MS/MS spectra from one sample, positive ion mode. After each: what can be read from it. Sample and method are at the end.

{"title": "S1", "precursor_mz": 885.3658, "Mz": [91.054, 119.085, 120.089, 377.054, 455.103, 495.132, 571.163, 649.211, 689.242, 690.243, 767.291, 768.286, 807.321, 885.367], "height": [208, 999, 95, 86, 45, 40, 49, 75, 92, 46, 66, 33, 70, 847], "ann": ["C7H7+", "C9H11+", "", "", "", "", "", "", "", "", "", "", "C47H53O8P2+ loss of C6H6", "precursor"]}
Result: [M+H]+ of C53H58O8P2; best candidate, uncertain: CC(C)(c1ccccc1)c1ccc(OP2(=O)OCC3(CO2)COP(=O)(Oc2ccc(C(C)(C)c4ccccc4)cc2C(C)(C)c2ccccc2)OC3)c(C(C)(C)c2ccccc2)c1. A better scan would help confirm this. (p = 0.52). Eluted at 17.9 min.
Candidates for C53H58O8P2 [M+H]+, with the chance of each: CC(C)(c1ccccc1)c1ccc(OP2(=O)OCC3(CO2)COP(=O)(Oc2ccc(C(C)(C)c4ccccc4)cc2C(C)(C)c2ccccc2)OC3)c(C(C)(C)c2ccccc2)c1, p=0.52 | not listed, p=0.48

{"title": "S2", "precursor_mz": 485.4184, "Mz": [81.070, 83.085, 95.085, 97.101, 109.101, 111.117, 121.101, 135.117, 149.132, 191.179, 209.190, 227.200, 241.216, 242.219], "height": [115, 127, 146, 209, 142, 132, 210, 205, 117, 539, 744, 278, 999, 196], "ann": ["C6H9+", "C6H11+", "C7H11+", "C7H13+", "C8H13+", "C8H15+", "C9H13+", "C10H15+", "C11H17+", "C14H23+", "C14H25O+", "C14H27O2+", "C15H29O2+", ""]}
Result: Ion formula probably C29H57O5+. (p = 0.72). Eluted at 18.0 min.

{"title": "S3", "precursor_mz": 799.5169, "Mz": [267.193, 315.105, 316.109, 333.115, 559.309, 799.518], "height": [49, 251, 29, 31, 38, 999], "ann": ["C14H28NaO3+", "", "", "", "", "precursor"]}
Result: Ion formula probably C41H76NaO13+. (p = 0.60). Eluted at 18.0 min.

{"title": "S4", "precursor_mz": 681.5747, "Mz": [70.065, 115.086, 116.070, 133.096, 159.076, 333.290, 351.301, 352.284, 369.309, 643.294, 681.577], "height": [232, 999, 244, 98, 59, 52, 110, 149, 76, 86, 677], "ann": ["C4H8N+", "C5H11N2O+", "C5H10NO2+", "C5H13N2O2+", "C6H11N2O3+", "C21H37N2O+", "C21H39N2O2+", "C21H38NO3+", "C21H41N2O3+", "", "precursor"]}
Result: [M+H]+ of C40H76N2O6; a weak lead is CCCCCCCCCCCCCC(CC(=O)NC(CCCN)C(=O)O)OC(=O)CC(O)CCCCCCCC1CC1CCCCCC or something close to it. (p = 0.53). Eluted at 18.1 min.
Candidates for C40H76N2O6 [M+H]+, with the chance of each: CCCCCCCCCCCCCC(CC(=O)NC(CCCN)C(=O)O)OC(=O)C(O)CCCCCCCCC1CC1CCCCCC, p=0.30 | CCCCCCCCCCCCCC(CC(=O)NC(CCCN)C(=O)O)OC(=O)CC(O)CCCCCCCC1CC1CCCCCC, p=0.30 | not listed, p=0.40

{"title": "S5", "precursor_mz": 456.4042, "Mz": [95.085, 100.076, 118.086, 123.116, 142.122, 143.126, 174.149, 175.152, 283.263, 284.266, 356.315, 456.405], "height": [26, 51, 58, 30, 999, 64, 238, 28, 415, 86, 38, 665], "ann": ["", "C5H10NO+", "C5H12NO2+", "", "C8H16NO+", "", "C9H20NO2+", "", "C18H35O2+ loss of C9H19NO2", "", "", "precursor"]}
Result: Ion formula probably C27H54NO4+. (p = 0.62). Eluted at 18.4 min.

{"title": "S6", "precursor_mz": 506.3441, "Mz": [81.070, 123.116, 337.235, 338.237, 459.345, 506.343], "height": [81, 175, 120, 32, 88, 999], "ann": ["C6H9+", "C9H15+", "", "", "", "precursor"]}
Result: Ion formula probably C27H49NNaO6+. (p = 0.66). Eluted at 19.0 min.

{"title": "S7", "precursor_mz": 366.3725, "Mz": [69.069, 81.070, 83.085, 95.085, 97.065, 97.101, 100.075, 107.086, 111.080, 114.092, 135.117, 331.335, 349.347, 366.373], "height": [72, 79, 175, 98, 63, 176, 56, 70, 73, 94, 77, 72, 205, 999], "ann": ["C5H9+", "C6H9+", "C6H11+", "C7H11+", "C6H9O+", "C7H13+", "C5H10NO+", "", "C7H11O+", "C6H12NO+", "C10H15+", "C24H43+ loss of H2O + NH3", "C24H45O+ loss of NH3", "precursor"]}
Result: Ion C24H48NO+, likely [M+H]+ of C24H47NO; structure open. (p = 0.92). Eluted at 19.2 min.

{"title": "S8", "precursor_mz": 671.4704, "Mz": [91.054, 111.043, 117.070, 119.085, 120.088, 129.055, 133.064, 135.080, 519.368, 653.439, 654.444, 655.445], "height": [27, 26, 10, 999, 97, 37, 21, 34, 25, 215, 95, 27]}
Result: Tentative formulas, best first: C38H63N4O6+ (100% of fragment height). Fragments with one fitting formula: 119.085 C9H11+. Eluted at 19.4 min.

{"title": "S9", "precursor_mz": 484.4352, "Mz": [74.060, 78.055, 95.085, 100.076, 118.086, 123.116, 124.112, 142.122, 143.125, 174.148, 311.295, 312.297, 484.435], "height": [44, 32, 33, 34, 48, 28, 43, 999, 54, 174, 315, 60, 440], "ann": ["C3H8NO+", "", "", "", "C5H12NO2+", "", "C8H14N+", "C8H16NO+", "", "C9H20NO2+", "C20H39O2+ loss of C9H19NO2", "", "precursor"]}
Result: Ion formula probably C29H58NO4+. (p = 0.82). Eluted at 19.6 min.

{"title": "S10", "precursor_mz": 284.2004, "Mz": [144.081, 172.076, 173.083, 174.088, 184.075, 186.092, 187.097, 198.092, 199.097, 200.106, 212.107, 284.201], "height": [57, 26, 558, 79, 60, 65, 33, 64, 26, 35, 38, 999], "ann": ["C10H10N+ loss of C9H16O", "C11H10NO+ loss of C8H16", "C11H11NO+•", "", "C12H10NO+ loss of C7H16", "", "", "C13H12NO+ loss of C6H14", "", "C13H14NO+ loss of C6H12", "C14H14NO+ loss of C5H12", "precursor"]}
Result: [M+H]+ of C19H25NO; best candidate, uncertain: 3-methyl-2-[(E)-non-2-enyl]-1H-quinolin-4-one, CCCCCCC=CCc1[nH]c2ccccc2c(=O)c1C. (p = 0.62). Eluted at 20.0 min.
Candidates for C19H25NO [M+H]+, with the chance of each: 3-methyl-2-[(E)-non-2-enyl]-1H-quinolin-4-one, CCCCCCC=CCc1[nH]c2ccccc2c(=O)c1C, p=0.62 | 2-methyl-3-[(Z)-non-2-enyl]-1H-quinolin-4-one, CCCCCCC=CCc1c(C)[nH]c2ccccc2c1=O, p=0.06 | not listed, p=0.32

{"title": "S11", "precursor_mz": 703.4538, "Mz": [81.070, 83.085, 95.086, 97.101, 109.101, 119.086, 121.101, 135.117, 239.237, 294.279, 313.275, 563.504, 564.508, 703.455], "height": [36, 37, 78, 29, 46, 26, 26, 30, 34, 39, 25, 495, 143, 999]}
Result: Ion formula probably C42H64NaO7+. Another ion of the same compound would help confirm this. Eluted at 20.1 min.

{"title": "S12", "precursor_mz": 698.4996, "Mz": [91.054, 111.044, 117.070, 119.085, 120.089, 129.055, 133.065, 135.080, 413.325, 547.402, 681.472, 682.476, 683.480], "height": [27, 32, 10, 999, 93, 42, 25, 40, 11, 18, 246, 120, 24], "ann": ["", "", "", "C9H11+", "", "C6H9O3+", "", "C9H11O+", "", "", "C42H65O7+ loss of NH3", "", ""]}
Result: Ion C42H68NO7+, likely [M+NH4]+ of C42H64O7; structure open. (p = 0.72). Eluted at 20.1 min.
Candidates for C42H64O7 [M+NH4]+, with the chance of each: CCCCCCCCCCCCCCCCCC(=O)OCC(O)C1OC(c2ccc(C)c(C)c2)OC2COC(c3ccc(C)c(C)c3)OC21, p=0.33 | not listed, p=0.67

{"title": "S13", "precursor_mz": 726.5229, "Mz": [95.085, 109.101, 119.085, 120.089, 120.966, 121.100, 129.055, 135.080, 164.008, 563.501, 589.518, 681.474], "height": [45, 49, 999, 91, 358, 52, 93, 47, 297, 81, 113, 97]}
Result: Fragments with one fitting formula: 129.055 C6H9O3+, 121.100 C9H13+, 119.085 C9H11+. Eluted at 20.1 min.

{"title": "S14", "precursor_mz": 284.2003, "Mz": [130.065, 144.080, 172.075, 173.083, 174.087, 184.075, 186.091, 187.097, 198.090, 199.098, 200.108, 212.107, 284.200], "height": [29, 68, 40, 653, 95, 112, 98, 33, 75, 27, 35, 34, 999], "ann": ["C9H8N+ loss of C10H18O", "C10H10N+ loss of C9H16O", "C11H10NO+ loss of C8H16", "C11H11NO+•", "", "C12H10NO+ loss of C7H16", "C12H12NO+ loss of C7H14", "", "C13H12NO+ loss of C6H14", "", "C13H14NO+ loss of C6H12", "C14H14NO+ loss of C5H12", "precursor"]}
Result: [M+H]+ of C19H25NO; best candidate, uncertain: 3-methyl-2-[(E)-non-2-enyl]-1H-quinolin-4-one, CCCCCCC=CCc1[nH]c2ccccc2c(=O)c1C. (p = 0.62). Eluted at 21.3 min.
Candidates for C19H25NO [M+H]+, with the chance of each: 3-methyl-2-[(E)-non-2-enyl]-1H-quinolin-4-one, CCCCCCC=CCc1[nH]c2ccccc2c(=O)c1C, p=0.62 | 2-methyl-3-[(Z)-non-2-enyl]-1H-quinolin-4-one, CCCCCCC=CCc1c(C)[nH]c2ccccc2c1=O, p=0.06 | not listed, p=0.32

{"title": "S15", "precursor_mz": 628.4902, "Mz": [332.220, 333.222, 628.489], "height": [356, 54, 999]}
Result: Ion formula probably C37H67NNaO5+. Another ion of the same compound would help confirm this. (p = 0.64). Eluted at 21.6 min.

{"title": "S16", "precursor_mz": 667.5613, "Mz": [70.065, 115.086, 116.070, 116.089, 133.097, 159.076, 237.221, 333.289, 351.301, 352.285, 353.287, 369.311, 665.581, 667.562], "height": [209, 999, 212, 62, 70, 45, 46, 51, 67, 118, 29, 51, 171, 302], "ann": ["C4H8N+", "C5H11N2O+", "C5H10NO2+", "", "C5H13N2O2+", "C6H11N2O3+", "C16H29O+", "C21H37N2O+", "C21H39N2O2+", "C21H38NO3+", "", "C21H41N2O3+", "", "precursor"]}
Result: Ion C39H75N2O6+, likely [M+H]+ of C39H74N2O6; structure open. (p = 0.87). Eluted at 21.7 min.
Candidates for C39H74N2O6 [M+H]+, with the chance of each: CCCCCCC=CCCCCCCCC(O)CC(=O)OC(CCCCCCCCCCCCC)CC(=O)NC(CCCN)C(=O)O (in silico), p=0.11 | not listed, p=0.89

{"title": "S17", "precursor_mz": 284.2001, "Mz": [144.080, 172.075, 173.083, 174.088, 184.075, 186.090, 187.097, 198.091, 199.096, 200.107, 212.108, 284.200], "height": [78, 36, 653, 76, 94, 100, 27, 56, 31, 37, 30, 999], "ann": ["C10H10N+ loss of C9H16O", "C11H10NO+ loss of C8H16", "C11H11NO+•", "", "C12H10NO+ loss of C7H16", "C12H12NO+ loss of C7H14", "", "C13H12NO+ loss of C6H14", "", "C13H14NO+ loss of C6H12", "C14H14NO+ loss of C5H12", "precursor"]}
Result: [M+H]+ of C19H25NO; best candidate, uncertain: 3-methyl-2-[(E)-non-2-enyl]-1H-quinolin-4-one, CCCCCCC=CCc1[nH]c2ccccc2c(=O)c1C. (p = 0.62). Eluted at 21.8 min.
Candidates for C19H25NO [M+H]+, with the chance of each: 3-methyl-2-[(E)-non-2-enyl]-1H-quinolin-4-one, CCCCCCC=CCc1[nH]c2ccccc2c(=O)c1C, p=0.62 | 2-methyl-3-[(Z)-non-2-enyl]-1H-quinolin-4-one, CCCCCCC=CCc1c(C)[nH]c2ccccc2c1=O, p=0.06 | not listed, p=0.32

{"title": "S18", "precursor_mz": 284.1997, "Mz": [144.081, 173.083, 174.087, 184.075, 186.091, 187.097, 198.090, 200.106, 212.106, 284.201], "height": [61, 584, 79, 79, 86, 33, 49, 34, 40, 999], "ann": ["C10H10N+ loss of C9H16O", "C11H11NO+•", "", "C12H10NO+ loss of C7H16", "C12H12NO+ loss of C7H14", "", "C13H12NO+ loss of C6H14", "C13H14NO+ loss of C6H12", "C14H14NO+ loss of C5H12", "precursor"]}
Result: [M+H]+ of C19H25NO; best candidate, uncertain: 3-methyl-2-[(E)-non-2-enyl]-1H-quinolin-4-one, CCCCCCC=CCc1[nH]c2ccccc2c(=O)c1C. Likely class: Quinolines and derivatives. (p = 0.62). Eluted at 22.5 min.
Candidates for C19H25NO [M+H]+, with the chance of each: 3-methyl-2-[(E)-non-2-enyl]-1H-quinolin-4-one, CCCCCCC=CCc1[nH]c2ccccc2c(=O)c1C, p=0.62 | 2-methyl-3-[(Z)-non-2-enyl]-1H-quinolin-4-one, CCCCCCC=CCc1c(C)[nH]c2ccccc2c1=O, p=0.06 | not listed, p=0.32

{"title": "S19", "precursor_mz": 680.4784, "Mz": [115.087, 116.071, 383.139, 439.203, 440.208, 495.266, 496.271, 551.330, 552.330, 607.393, 663.453, 664.458, 665.458], "height": [140, 46, 64, 260, 60, 949, 277, 324, 115, 105, 999, 457, 111], "ann": ["", "", "C22H24O4P+", "C26H32O4P+", "", "C30H40O4P+ loss of C12H27N", "", "C34H48O4P+ loss of C8H19N", "", "C38H56O4P+ loss of C4H11N", "C42H64O4P+ loss of NH3", "", ""]}
Result: [M+NH4]+ of C42H63O4P, probably Tris(2,4-di-tert-butylphenyl)phosphate, CC(C)(C)c1ccc(OP(=O)(Oc2ccc(C(C)(C)C)cc2C(C)(C)C)Oc2ccc(C(C)(C)C)cc2C(C)(C)C)c(C(C)(C)C)c1. (p = 0.78). Eluted at 22.5 min.
Candidates for C42H63O4P [M+NH4]+, with the chance of each: Tris(2,4-di-tert-butylphenyl)phosphate, CC(C)(C)c1ccc(OP(=O)(Oc2ccc(C(C)(C)C)cc2C(C)(C)C)Oc2ccc(C(C)(C)C)cc2C(C)(C)C)c(C(C)(C)C)c1, p=0.78 | not listed, p=0.22

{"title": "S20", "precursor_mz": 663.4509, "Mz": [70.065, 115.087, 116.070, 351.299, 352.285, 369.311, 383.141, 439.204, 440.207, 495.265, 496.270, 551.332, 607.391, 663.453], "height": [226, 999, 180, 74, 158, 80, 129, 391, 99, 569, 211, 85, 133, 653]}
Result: Losses from the precursor: C4H8 to 607.391. Fragments with one fitting formula: 116.070 C5H10NO2+, 115.087 C5H11N2O+, 70.065 C4H8N+. Often a marker: 70.065 (proline immonium); isomers are possible. Eluted at 22.5 min.

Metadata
Organism or sample type: Burkholderia
Instrument: impact
Medium: LB
Time: 48 h
Extract: ethyl acetate
Data set: Burkholderia trimethoprim LB
